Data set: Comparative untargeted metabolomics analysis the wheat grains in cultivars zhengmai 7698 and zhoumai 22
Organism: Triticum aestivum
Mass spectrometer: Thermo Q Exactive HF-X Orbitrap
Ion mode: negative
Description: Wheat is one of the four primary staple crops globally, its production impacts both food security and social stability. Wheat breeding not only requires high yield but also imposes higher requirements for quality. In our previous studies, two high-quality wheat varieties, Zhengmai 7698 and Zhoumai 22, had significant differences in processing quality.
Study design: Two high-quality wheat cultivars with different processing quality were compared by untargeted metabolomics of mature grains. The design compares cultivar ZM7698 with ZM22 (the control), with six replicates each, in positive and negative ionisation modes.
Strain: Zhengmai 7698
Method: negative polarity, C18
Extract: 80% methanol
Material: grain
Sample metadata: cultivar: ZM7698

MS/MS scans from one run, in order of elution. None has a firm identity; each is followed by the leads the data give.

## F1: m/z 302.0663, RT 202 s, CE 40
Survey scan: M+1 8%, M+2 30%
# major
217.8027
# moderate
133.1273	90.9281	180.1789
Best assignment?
Composition C10H13ClN5O4-; not identified further. Another ion of the same compound would help confirm this. Much of the strong signal is not assigned to this ion.

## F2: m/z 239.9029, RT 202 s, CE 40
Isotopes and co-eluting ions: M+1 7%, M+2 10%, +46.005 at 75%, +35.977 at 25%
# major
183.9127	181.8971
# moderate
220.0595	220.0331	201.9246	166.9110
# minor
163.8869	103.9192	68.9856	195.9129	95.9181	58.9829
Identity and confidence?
Likely inorganic or metal-containing ion. (p = 0.80)

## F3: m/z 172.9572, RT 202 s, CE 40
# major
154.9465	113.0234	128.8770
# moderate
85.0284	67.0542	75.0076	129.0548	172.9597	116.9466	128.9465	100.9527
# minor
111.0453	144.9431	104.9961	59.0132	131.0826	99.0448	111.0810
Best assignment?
Likely inorganic or metal-containing ion. A better scan would help confirm this. (p = 0.78) The spectrum may be mixed.

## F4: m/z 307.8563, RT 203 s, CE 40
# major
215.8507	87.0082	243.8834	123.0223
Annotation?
Tentative composition C7H4Br2NO3-. A better scan would help confirm this. Much of the strong signal is not assigned to this ion. The spectrum may be mixed.

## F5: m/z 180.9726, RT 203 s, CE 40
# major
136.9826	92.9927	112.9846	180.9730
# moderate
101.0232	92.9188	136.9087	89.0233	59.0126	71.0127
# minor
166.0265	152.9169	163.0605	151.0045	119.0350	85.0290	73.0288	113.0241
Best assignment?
Likely inorganic or metal-containing ion. (p = 0.80) The spectrum may be mixed.

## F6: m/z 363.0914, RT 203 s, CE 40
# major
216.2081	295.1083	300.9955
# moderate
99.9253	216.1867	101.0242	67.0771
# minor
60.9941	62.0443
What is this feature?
Tentative composition C12H20NaO11-. Another ion of the same compound would help confirm this. Much of the strong signal is not assigned to this ion. The spectrum may be mixed.

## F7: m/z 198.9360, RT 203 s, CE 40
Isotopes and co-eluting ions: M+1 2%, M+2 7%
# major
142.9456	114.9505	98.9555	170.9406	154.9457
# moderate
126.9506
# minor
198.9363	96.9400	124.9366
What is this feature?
Likely inorganic or metal-containing ion. (p = 0.80)

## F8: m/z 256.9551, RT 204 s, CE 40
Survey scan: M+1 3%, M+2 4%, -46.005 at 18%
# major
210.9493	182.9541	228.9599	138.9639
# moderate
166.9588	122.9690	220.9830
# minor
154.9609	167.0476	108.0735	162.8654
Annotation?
Likely inorganic or metal-containing ion. (p = 0.80)

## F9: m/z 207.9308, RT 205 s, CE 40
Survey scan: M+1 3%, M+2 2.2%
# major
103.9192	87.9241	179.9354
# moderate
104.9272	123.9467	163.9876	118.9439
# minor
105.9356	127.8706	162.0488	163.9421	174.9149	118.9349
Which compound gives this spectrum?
Likely inorganic or metal-containing ion. (p = 0.80)

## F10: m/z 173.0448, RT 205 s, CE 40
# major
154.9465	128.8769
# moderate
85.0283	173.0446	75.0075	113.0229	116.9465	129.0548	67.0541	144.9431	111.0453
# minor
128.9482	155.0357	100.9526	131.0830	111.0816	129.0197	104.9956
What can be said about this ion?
Tentative composition C7H9O5-. Much of the strong signal is not assigned to this ion. The spectrum may be mixed.

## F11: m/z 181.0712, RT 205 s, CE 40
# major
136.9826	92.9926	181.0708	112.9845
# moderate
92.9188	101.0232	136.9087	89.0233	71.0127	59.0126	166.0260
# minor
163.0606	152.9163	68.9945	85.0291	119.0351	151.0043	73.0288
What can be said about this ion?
Composition C6H13O6-; not identified further. A better scan would help confirm this. Much of the strong signal is not assigned to this ion. The spectrum may be mixed.

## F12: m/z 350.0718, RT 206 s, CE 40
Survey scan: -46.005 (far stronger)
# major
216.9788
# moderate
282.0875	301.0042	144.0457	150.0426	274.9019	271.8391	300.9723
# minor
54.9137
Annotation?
Tentative composition C11H13N5NaO7-. Another ion of the same compound would help confirm this.

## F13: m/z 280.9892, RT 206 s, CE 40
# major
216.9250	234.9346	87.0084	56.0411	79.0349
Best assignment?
Likely inorganic or metal-containing ion. A better scan would help confirm this. (p = 0.78) The spectrum may be mixed.

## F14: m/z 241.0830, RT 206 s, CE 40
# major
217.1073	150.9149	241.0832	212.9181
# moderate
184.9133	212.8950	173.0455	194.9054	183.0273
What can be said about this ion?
Likely inorganic or metal-containing ion. (p = 0.80) The spectrum may be mixed.

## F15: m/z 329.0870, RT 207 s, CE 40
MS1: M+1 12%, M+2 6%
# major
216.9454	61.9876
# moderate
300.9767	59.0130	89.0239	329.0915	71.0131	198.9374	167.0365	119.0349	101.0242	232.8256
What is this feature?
Composition C14H17O9-; not identified further. A better scan would help confirm this. Much of the strong signal is not assigned to this ion.

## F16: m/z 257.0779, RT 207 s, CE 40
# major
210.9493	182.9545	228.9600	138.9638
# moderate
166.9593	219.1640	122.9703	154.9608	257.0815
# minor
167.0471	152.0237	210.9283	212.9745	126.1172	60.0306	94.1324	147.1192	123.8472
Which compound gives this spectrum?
Likely inorganic or metal-containing ion. (p = 0.80) The spectrum may be mixed.

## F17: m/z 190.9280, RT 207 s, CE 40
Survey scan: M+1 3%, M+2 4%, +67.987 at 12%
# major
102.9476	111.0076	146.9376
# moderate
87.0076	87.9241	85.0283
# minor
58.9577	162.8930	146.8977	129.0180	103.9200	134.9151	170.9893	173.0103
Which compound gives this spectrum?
Likely inorganic or metal-containing ion. (p = 0.80)

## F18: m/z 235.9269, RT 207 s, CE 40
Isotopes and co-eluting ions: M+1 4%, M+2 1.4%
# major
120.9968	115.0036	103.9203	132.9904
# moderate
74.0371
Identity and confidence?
Likely inorganic or metal-containing ion. A better scan would help confirm this. (p = 0.78)

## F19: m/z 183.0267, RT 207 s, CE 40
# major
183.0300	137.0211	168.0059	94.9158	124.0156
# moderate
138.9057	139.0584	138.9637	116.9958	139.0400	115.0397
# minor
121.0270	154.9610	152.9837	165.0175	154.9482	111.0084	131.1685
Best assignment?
Neutral losses: CH2O2 to 137.0211. No confident formula. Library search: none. The spectrum may be mixed.

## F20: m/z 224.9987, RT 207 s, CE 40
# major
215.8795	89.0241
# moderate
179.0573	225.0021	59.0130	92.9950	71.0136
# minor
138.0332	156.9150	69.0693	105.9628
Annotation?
No confident formula. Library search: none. The spectrum may be mixed.

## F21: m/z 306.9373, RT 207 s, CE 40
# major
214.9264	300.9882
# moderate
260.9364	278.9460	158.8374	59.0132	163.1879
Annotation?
Likely inorganic or metal-containing ion. (p = 0.80) The spectrum may be mixed.

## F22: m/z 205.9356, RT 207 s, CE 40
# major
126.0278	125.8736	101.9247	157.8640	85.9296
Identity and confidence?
Likely inorganic or metal-containing ion. (p = 0.80) The spectrum may be mixed.

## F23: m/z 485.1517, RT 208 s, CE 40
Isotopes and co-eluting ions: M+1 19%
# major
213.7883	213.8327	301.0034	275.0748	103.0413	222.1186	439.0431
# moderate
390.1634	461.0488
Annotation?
Tentative composition C18H29O15-. Much of the strong signal is not assigned to this ion.

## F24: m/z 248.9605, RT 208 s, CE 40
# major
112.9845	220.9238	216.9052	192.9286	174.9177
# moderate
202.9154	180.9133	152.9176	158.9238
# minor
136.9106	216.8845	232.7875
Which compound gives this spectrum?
Likely inorganic or metal-containing ion. (p = 0.80) The spectrum may be mixed.

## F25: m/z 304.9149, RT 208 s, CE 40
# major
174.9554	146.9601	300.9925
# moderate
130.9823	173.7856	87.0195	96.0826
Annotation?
Likely inorganic or metal-containing ion. (p = 0.80) The spectrum may be mixed.
